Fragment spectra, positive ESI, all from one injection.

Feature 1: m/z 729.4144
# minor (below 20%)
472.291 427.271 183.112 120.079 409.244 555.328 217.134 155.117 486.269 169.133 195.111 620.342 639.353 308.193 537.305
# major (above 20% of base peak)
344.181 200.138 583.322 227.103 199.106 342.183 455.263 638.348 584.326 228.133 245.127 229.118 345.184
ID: Neutral losses: C3H9NO2 to 638.348. No formula scored well. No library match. Retention time: 5.8 min.

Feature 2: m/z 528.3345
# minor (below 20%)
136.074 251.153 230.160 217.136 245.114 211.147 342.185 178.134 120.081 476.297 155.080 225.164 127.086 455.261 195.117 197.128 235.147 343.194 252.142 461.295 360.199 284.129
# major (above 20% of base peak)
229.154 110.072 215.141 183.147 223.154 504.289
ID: By mass alone: 120.081 C8H10N+. No formula scored well. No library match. Retention time: 5.2 min.

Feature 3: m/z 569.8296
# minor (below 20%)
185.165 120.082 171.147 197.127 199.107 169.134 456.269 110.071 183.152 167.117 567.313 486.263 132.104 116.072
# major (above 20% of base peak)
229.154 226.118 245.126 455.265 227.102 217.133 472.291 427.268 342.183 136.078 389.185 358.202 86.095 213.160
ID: By mass alone: 86.095 C5H12N+. Possible markers: 86.095 (leucine or isoleucine immonium). No formula scored well. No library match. Retention time: 5.3 min.

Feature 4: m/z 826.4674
# minor (below 20%)
826.471 [C42H64N7O10+ (precursor)] 229.149 589.311 455.299 345.180 217.131 583.320 199.104 [C4H15N4O5+] 263.135 [C9H19N4O5+] 484.296 344.134 342.175 360.204 326.174 140.141 230.112 360.185 491.247 709.391 183.114
# major (above 20% of base peak)
344.180 239.175 [C13H23N2O2+] 588.294 211.180 [C12H23N2O+] 227.100 483.294 336.228 245.118
ID: C42H64N7O10+; most likely C42H63N7O10 as [M+H]+. No structure assigned. Likely class: Carboxylic acids and derivatives. Retention time: 5.8 min.

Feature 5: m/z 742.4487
# minor (below 20%)
626.372 217.132 [C13H17N2O+] 245.126 [C14H17N2O2+] 284.139 [C16H18N3O2+] 597.378 229.156 230.112 370.212 127.087 [C6H11N2O+] 212.147 371.207 513.288 244.128 274.156 588.375
# major (above 20% of base peak)
441.306 211.144 [C11H19N2O2+] 183.149 [C10H19N2O+] 324.228 [C17H30N3O3+] 742.450 [C38H60N7O8+ (precursor)] 155.080 [C7H11N2O2+] 625.370 512.286 [C27H38N5O5+] 399.203 231.169 [C11H23N2O3+] 484.292 442.307 302.150 [C16H20N3O3+]
ID: [M+H]+ of C38H59N7O8; a weak lead is CCC(C)C(NC(=O)C(NC(=O)C1CCCN1C(=O)C(Cc1ccccc1)NC(=O)C1CCCN1C(=O)CN)C(C)CC)C(=O)NC(C(=O)O)C(C)C or something close to it. Retention time: 5.2 min.
Candidates for C38H59N7O8 [M+H]+, with the chance of each: CCC(C)C(NC(=O)C(NC(=O)C1CCCN1C(=O)C(Cc1ccccc1)NC(=O)C1CCCN1C(=O)CN)C(C)CC)C(=O)NC(C(=O)O)C(C)C 0.42 | CCC(C)C(NC(=O)C1CCCN1C(=O)C(Cc1ccccc1)NC(=O)C1CCCN1C(=O)CN)C(=O)NC(CC(C)C)C(=O)NC(C(=O)O)C(C)C 0.12 | not listed 0.46

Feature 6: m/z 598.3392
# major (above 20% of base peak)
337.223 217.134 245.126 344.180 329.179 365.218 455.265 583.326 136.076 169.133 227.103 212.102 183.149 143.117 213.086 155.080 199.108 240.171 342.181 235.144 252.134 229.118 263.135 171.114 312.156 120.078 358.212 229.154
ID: By mass alone: 136.076 C8H10NO+. Possible markers: 136.076 (tyrosine immonium). No formula scored well. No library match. Retention time: 5.1 min.

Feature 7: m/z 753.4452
# minor (below 20%)
383.227 211.145 [C11H19N2O2+] 264.145 [C12H18N5O2+] 217.130 155.080 [C7H11N2O2+] 183.148 [C10H19N2O+] 638.353 197.132 [C15H17+] 384.231 751.439 245.127 [C14H17N2O2+] 230.159 244.131 622.026 262.130 185.093 215.143 [C15H19O+] 332.156 308.194 [C16H26N3O3+] 169.131 650.383 [C31H52N7O8+] 537.295 [C20H41N8O9+] 286.172 [C8H24N5O6+] 653.810
# major (above 20% of base peak)
360.192 263.138 [C14H19N2O3+] 229.154 [C11H21N2O3+] 361.194
ID: Ion formula probably C35H61N8O10+. The call may need more than this one scan. Retention time: 5.5 min.

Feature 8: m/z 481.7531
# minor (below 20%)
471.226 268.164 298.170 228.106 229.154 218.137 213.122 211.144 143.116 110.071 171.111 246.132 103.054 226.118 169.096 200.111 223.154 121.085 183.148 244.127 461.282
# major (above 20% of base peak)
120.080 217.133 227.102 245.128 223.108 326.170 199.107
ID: By mass alone: 120.080 C8H10N+, 103.054 C8H7+. Possible markers: 120.080 (phenylalanine immonium). No formula scored well. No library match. Retention time: 5.0 min.

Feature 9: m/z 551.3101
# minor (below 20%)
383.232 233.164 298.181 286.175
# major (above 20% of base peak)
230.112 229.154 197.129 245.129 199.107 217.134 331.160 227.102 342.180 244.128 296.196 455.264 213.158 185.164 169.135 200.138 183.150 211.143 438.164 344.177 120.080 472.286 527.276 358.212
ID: By mass alone: 120.080 C8H10N+. Possible markers: 120.080 (phenylalanine immonium). No formula scored well. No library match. Retention time: 5.4 min.

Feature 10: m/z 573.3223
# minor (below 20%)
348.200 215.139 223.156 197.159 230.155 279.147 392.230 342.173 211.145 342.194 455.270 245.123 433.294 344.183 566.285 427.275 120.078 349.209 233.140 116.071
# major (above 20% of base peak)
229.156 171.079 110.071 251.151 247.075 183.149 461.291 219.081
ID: By mass alone: 116.071 C5H10NO2+. No formula scored well. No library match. Retention time: 5.5 min.

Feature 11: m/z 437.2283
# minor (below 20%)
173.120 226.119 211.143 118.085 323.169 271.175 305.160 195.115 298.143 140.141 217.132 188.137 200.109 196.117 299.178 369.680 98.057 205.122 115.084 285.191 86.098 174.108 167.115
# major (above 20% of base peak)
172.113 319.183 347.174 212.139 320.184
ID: By mass alone: 140.141 C9H18N+, 118.085 C5H12NO2+. No formula scored well. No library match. Retention time: 5.7 min.

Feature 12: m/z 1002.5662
# minor (below 20%)
628.352 790.412 620.343 286.175 791.416 399.202 217.132 [C13H17N2O+] 376.220 245.128 [C14H17N2O2+] 213.160 [C11H21N2O2+] 473.274 408.191 530.297 592.349 388.188 629.353 136.075 774.419 261.125 380.195 155.082 385.234 230.157
# major (above 20% of base peak)
383.228 627.349 1002.568 [C52H76N9O11+ (precursor)] 229.154 [C11H21N2O3+] 384.231
ID: C52H76N9O11+; most likely C52H75N9O11 as [M+H]+. No structure assigned. Retention time: 5.3 min.

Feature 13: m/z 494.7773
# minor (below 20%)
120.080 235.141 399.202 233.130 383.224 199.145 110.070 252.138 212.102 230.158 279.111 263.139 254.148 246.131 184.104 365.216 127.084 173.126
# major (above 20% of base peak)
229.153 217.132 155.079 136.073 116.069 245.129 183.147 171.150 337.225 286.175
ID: By mass alone: 171.150 C9H19N2O+, 120.080 C8H10N+, 116.069 C5H10NO2+. Possible markers: 120.080 (phenylalanine immonium). No formula scored well. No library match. Retention time: 5.1 min.

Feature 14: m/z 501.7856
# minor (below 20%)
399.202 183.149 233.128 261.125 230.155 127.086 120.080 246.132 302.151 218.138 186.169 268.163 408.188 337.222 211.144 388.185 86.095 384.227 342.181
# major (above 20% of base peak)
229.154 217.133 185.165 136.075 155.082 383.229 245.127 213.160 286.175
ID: By mass alone: 120.080 C8H10N+, 86.095 C5H12N+. No formula scored well. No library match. Retention time: 5.3 min.

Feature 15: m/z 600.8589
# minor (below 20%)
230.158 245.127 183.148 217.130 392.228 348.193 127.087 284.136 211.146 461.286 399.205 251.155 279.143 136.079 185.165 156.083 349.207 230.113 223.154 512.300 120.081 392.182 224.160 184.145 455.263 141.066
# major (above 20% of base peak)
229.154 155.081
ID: By mass alone: 127.087 C6H11N2O+, 120.081 C8H10N+. No formula scored well. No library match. Retention time: 5.7 min.

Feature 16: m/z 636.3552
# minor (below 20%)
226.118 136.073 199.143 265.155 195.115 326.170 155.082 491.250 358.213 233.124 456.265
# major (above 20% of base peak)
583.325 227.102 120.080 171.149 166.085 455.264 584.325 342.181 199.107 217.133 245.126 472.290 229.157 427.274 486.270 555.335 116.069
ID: By mass alone: 116.069 C5H10NO2+. No formula scored well. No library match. Retention time: 5.5 min.

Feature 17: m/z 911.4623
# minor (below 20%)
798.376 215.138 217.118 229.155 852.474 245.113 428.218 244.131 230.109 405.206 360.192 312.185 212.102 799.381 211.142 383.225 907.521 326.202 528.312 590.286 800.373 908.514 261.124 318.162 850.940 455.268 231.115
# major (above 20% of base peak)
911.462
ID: C46H64N8NaO10+; most likely C46H64N8O10 as [M+Na]+. No structure assigned. Likely class: Carboxylic acids and derivatives. This ion alone may not settle the call. Retention time: 5.1 min.

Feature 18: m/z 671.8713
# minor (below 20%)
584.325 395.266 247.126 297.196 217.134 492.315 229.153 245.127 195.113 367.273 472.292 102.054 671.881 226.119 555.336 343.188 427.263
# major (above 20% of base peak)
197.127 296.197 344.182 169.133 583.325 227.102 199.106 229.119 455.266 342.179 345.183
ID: By mass alone: 102.054 C4H8NO2+. No formula scored well. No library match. Retention time: 5.5 min.

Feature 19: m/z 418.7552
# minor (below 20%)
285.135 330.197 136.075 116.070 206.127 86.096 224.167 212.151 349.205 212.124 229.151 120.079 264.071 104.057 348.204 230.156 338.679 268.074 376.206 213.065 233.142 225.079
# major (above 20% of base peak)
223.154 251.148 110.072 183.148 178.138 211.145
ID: By mass alone: 116.070 C5H10NO2+, 86.096 C5H12N+. No formula scored well. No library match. Retention time: 5.1 min.

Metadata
Organism or sample type: Staphylococcus aureus
Instrument: impact
Medium: CA-MHB
Method: positive polarity, MS2
Time: 3.0 h
Strain: LAC
Dataset: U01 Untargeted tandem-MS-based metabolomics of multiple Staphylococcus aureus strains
